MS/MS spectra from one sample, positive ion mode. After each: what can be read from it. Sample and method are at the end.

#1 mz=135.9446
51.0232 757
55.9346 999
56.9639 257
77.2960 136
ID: Reads as inorganic or metal-containing ion. RT = 23.1 min Collision energy 20.

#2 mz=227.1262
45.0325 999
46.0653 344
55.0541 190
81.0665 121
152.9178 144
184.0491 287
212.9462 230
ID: Low-mass fragments fit 55.0541 C4H7+, 46.0653 C2H8N+. RT = 23.3 min Collision energy 20.

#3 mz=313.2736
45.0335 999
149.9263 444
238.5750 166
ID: Ion formula probably C19H37O3+. A better scan would help confirm this. RT = 23.3 min Collision energy 20.

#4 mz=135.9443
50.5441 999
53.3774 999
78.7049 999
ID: Reads as inorganic or metal-containing ion. A better scan would help confirm this. RT = 23.3 min Collision energy 20.

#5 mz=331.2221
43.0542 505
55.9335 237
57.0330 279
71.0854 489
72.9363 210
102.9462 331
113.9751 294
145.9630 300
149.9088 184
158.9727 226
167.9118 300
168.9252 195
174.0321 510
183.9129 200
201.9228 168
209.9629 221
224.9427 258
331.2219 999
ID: Low-mass fragments fit 71.0854 C5H11+, 57.0330 C3H5O+, 43.0542 C3H7+. RT = 23.3 min Collision energy 20.

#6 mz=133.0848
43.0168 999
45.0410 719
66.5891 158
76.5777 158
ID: Ion formula probably C6H13O3+. A better scan would help confirm this. Much of the strong signal is not assigned to this ion. RT = 23.3 min Collision energy 20.

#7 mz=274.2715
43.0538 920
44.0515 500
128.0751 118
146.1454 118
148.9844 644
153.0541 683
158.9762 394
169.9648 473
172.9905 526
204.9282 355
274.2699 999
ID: Low-mass fragments fit 43.0538 C3H7+. The spectrum may be mixed. RT = 23.3 min Collision energy 20.

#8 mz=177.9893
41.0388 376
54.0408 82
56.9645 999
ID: Reads as inorganic or metal-containing ion. A better scan would help confirm this. RT = 23.4 min Collision energy 20.

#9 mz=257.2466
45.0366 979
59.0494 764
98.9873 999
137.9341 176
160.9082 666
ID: Ion formula probably C16H33O2+. Much of the strong signal is not assigned to this ion. RT = 23.4 min Collision energy 20.

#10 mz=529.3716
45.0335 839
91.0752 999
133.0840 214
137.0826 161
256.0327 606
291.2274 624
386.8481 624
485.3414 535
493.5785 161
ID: Low-mass fragments fit 91.0752 C4H11O2+, 45.0335 C2H5O+. Candidate ion formulas, none certain: C23H54N4O7P+, score 0.17. RT = 23.4 min Collision energy 20.

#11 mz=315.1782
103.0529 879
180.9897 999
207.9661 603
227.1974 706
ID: Ion formula probably C16H27O6+. May be an in-source fragment. Much of the strong signal is not assigned to this ion. RT = 23.5 min Collision energy 20.

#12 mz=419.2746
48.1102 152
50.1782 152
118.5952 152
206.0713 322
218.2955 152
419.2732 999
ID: Ion formula probably C23H40NaO5+. This ion alone may not settle the call. RT = 23.6 min Collision energy 20.

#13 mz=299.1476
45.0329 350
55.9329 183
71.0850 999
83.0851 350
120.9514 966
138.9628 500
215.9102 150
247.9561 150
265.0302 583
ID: Low-mass fragments fit 83.0851 C6H11+, 71.0850 C5H11+, 45.0329 C2H5O+. RT = 23.6 min Collision energy 20.

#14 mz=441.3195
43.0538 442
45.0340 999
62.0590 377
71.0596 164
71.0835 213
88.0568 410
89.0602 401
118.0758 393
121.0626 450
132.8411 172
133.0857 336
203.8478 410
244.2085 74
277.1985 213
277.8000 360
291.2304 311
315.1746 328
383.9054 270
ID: Likely CCCCCCCCCc1ccc(OCCOCCOCCOCCOCCO)cc1 (C25H44O6, [M+H]+). Much of the strong signal is not assigned to this ion. RT = 23.6 min Collision energy 20.

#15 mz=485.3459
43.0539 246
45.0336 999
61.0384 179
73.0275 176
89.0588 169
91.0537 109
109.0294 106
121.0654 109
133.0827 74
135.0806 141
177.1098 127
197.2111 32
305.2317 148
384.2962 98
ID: Ion formula probably C27H49O7+. This spectrum alone may not be enough to confirm it. RT = 23.6 min Collision energy 20.
Structure candidates for C27H48O7 [M+H]+, most likely first: CCCCCCCCCc1ccc(OCCOCCOCCOCCOCCOCCO)cc1: 7% | CCCCCCC(C)(C)c1ccc(OCCOCCOCCOCCOCCOCCO)cc1: 6% | something else: 87%

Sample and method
Organism or sample type: Homo sapiens
Instrument: Bruker TIMS tof MS
Material: urine
Extract: FASP residue (concentrate)
Run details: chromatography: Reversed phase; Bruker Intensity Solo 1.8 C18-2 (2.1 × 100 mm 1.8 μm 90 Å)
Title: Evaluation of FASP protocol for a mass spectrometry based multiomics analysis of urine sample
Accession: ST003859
